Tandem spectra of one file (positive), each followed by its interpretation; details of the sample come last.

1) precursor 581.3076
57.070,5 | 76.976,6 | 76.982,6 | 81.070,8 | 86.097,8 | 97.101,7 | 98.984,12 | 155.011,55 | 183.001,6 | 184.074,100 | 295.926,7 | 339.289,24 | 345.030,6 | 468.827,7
Small ions: 97.101 C7H13+, 86.097 C5H12N+, 81.070 C6H9+, 57.070 C4H9+. Observed at 6.4 min.

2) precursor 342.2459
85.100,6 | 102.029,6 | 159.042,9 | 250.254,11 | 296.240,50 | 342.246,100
Ion formula probably C19H36NO2S+. Observed at 6.5 min.
Peak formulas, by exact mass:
  342.246 precursor
  296.240 C18H34NS+ loss of CH2O2
  85.100 C6H13+

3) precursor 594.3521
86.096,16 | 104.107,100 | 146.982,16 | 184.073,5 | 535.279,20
Tentatively the lipid LPC 22:4 (C30H54NO7P, [M+Na]+). Observed at 6.5 min.
Peak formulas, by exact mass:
  535.279 C27H45NaO7P+ loss of C3H9N
  146.982 C2H5NaO4P+
  104.107 C5H14NO+
  86.096 C5H12N+

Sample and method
Species: Mus musculus
Instrument: Q Exactive
Preparation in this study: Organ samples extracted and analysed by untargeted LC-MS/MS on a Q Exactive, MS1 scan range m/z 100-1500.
Material: brain
Sex: female
Dataset: ABX 3D Mouse Plates 22-28
